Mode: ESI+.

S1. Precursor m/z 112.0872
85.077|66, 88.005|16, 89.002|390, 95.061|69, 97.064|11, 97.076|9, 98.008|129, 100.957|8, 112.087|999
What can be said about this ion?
Ion C5H10N3+, likely [M+H]+ of C5H9N3; structure open. Elutes at 673 s.

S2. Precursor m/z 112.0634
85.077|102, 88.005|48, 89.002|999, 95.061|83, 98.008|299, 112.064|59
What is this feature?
By mass alone: 95.061 C5H7N2+. Elutes at 691 s.

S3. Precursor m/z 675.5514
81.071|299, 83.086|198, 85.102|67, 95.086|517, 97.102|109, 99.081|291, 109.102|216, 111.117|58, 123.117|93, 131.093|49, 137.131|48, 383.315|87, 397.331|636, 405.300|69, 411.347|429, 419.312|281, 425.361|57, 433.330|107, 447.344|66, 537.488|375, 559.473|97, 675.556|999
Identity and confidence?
Ion formula probably C40H76NaO6+. Elutes at 694 s.
Fragment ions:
81.071 C6H9+
83.086 C6H11+
85.102 C6H13+
95.086 C7H11+
97.102 C7H13+
99.081 C6H11O+
109.102 C8H13+
111.117 C8H15+
123.117 C9H15+
405.300 C23H42NaO4+
411.347 C25H47O4+
425.361 C24H50NaO4+
433.330 C25H46NaO4+
447.344 C26H48NaO4+
559.473 C34H64NaO4+
675.556 precursor

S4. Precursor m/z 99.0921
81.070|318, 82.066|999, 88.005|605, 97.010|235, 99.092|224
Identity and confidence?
Ion formula probably C5H11N2+. Elutes at 690 s.

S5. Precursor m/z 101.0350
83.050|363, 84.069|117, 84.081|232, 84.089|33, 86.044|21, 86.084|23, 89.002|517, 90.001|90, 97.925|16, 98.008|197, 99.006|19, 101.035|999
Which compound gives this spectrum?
Not annotated. Elutes at 690 s.

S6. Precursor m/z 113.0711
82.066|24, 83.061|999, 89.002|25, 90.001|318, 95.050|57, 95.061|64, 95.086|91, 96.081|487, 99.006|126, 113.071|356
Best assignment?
Ion C5H9N2O+, likely [M+H]+ of C5H8N2O; structure open. Elutes at 671 s.
Fragment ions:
83.061 C4H7N2+ loss of CH2O
95.061 C5H7N2+ loss of H2O
113.071 precursor
Candidates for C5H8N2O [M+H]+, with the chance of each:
(1-methylpyrazol-4-yl)methanol, Cn1cc(CO)cn1 7%
2H-pyrimidin-1-ylmethanol, OCN1C=CC=NC1 5%
(2-methylpyrazol-3-yl)methanol, Cn1nccc1CO 4%
(4-methylpyrazol-1-yl)methanol, Cc1cnn(CO)c1 4%
something else 80%

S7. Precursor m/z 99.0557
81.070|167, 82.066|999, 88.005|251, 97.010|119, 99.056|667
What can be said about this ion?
No annotation. Elutes at 666 s.

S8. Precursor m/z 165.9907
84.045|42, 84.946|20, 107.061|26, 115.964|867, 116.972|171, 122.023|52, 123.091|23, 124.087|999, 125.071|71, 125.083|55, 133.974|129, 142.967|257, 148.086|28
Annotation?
No confident match or formula. Elutes at 686 s.

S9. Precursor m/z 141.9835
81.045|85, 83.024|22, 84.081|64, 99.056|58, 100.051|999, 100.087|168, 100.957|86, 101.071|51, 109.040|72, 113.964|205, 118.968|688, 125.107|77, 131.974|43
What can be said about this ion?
Unassigned. Elutes at 667 s.

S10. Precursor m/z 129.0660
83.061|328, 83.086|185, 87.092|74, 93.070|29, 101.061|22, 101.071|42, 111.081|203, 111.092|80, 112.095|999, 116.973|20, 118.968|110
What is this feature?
Ion formula probably C5H9N2O2+. Some main peaks are unassigned, so the spectrum may be mixed. Elutes at 684 s.

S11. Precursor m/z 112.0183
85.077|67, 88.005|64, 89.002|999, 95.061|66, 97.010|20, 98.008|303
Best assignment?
Unknown. Elutes at 689 s.

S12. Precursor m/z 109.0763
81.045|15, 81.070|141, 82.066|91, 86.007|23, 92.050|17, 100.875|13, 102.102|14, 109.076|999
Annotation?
Ion C6H9N2+, likely [M+H]+ of C6H8N2; structure open. Elutes at 686 s.

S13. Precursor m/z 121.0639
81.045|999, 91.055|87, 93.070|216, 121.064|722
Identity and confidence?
Mass differences fit CO to 93.070. By mass alone: 93.070 C7H9+, 91.055 C7H7+, 81.045 C4H5N2+. Elutes at 693 s.

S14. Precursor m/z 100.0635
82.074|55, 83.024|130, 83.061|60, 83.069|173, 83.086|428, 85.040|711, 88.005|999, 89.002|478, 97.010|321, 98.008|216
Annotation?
By mass alone: 85.040 C3H5N2O+, 83.061 C4H7N2+. Elutes at 687 s.

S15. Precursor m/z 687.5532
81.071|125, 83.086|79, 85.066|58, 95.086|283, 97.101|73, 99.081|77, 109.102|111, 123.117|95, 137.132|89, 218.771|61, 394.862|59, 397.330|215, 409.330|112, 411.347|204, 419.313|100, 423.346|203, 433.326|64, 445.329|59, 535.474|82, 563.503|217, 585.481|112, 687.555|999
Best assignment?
Ion formula probably C41H76NaO6+. Elutes at 678 s.
Fragment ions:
81.071 C6H9+
83.086 C6H11+
85.066 C5H9O+
95.086 C7H11+
97.101 C7H13+
99.081 C6H11O+
109.102 C8H13+
123.117 C9H15+
137.132 C10H17+
397.330 C22H46NaO4+
409.330 C23H46NaO4+
411.347 C25H47O4+
419.313 C24H44NaO4+
423.346 C24H48NaO4+
445.329 C26H46NaO4+
535.474 C34H63O4+
687.555 precursor

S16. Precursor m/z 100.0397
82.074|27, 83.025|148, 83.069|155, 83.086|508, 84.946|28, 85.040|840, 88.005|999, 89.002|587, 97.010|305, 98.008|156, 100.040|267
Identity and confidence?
Unknown. Elutes at 690 s.

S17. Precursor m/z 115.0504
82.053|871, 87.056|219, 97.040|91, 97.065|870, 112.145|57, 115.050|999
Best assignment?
Ion formula probably C4H7N2O2+. Elutes at 683 s.

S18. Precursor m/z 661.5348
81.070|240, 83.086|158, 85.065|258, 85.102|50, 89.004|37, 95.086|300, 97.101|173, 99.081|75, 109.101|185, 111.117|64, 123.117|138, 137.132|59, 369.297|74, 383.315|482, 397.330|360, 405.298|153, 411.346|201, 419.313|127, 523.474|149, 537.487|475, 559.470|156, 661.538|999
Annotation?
Ion formula probably C39H74NaO6+. Elutes at 670 s.
Fragment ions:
81.070 C6H9+
83.086 C6H11+
85.065 C5H9O+
85.102 C6H13+
95.086 C7H11+
97.101 C7H13+
99.081 C6H11O+
109.101 C8H13+
111.117 C8H15+
123.117 C9H15+
137.132 C10H17+
369.297 C20H42NaO4+
397.330 C22H46NaO4+
405.298 C23H42NaO4+
411.346 C23H48NaO4+
419.313 C24H44NaO4+
523.474 C33H63O4+
559.470 C34H64NaO4+
661.538 precursor

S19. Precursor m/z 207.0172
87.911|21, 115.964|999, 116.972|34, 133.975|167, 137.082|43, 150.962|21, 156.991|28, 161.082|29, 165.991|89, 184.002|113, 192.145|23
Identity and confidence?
Likely inorganic or metal-containing ion. Elutes at 685 s.

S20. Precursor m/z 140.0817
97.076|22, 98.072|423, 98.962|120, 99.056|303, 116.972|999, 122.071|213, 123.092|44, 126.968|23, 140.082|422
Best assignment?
Ion formula C6H10N3O+; adduct and structure open. Elutes at 692 s.

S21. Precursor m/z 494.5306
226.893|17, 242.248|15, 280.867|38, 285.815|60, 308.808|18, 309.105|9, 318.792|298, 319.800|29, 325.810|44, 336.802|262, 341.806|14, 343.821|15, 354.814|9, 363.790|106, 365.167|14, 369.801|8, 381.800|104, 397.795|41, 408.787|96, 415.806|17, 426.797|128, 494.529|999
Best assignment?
Likely inorganic or metal-containing ion. Elutes at 675 s.

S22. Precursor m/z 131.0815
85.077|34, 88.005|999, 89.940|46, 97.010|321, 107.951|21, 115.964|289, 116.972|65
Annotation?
Ion formula probably C5H11N2O2+. Another ion of the same compound would help confirm this. Some main peaks are unassigned, so the spectrum may be mixed. Elutes at 684 s.

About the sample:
Sample origin: Streptomyces albus
MS platform: Q Exactive
Preparation in this study: Grown on ISP2 agar 6 days; extracted with butanol or methanol; Q Exactive LC-MS/MS.
Strain: J1074
Time: 6 days
Medium: ISP2 agar
Data set: Streptomyces albus J1074
MassIVE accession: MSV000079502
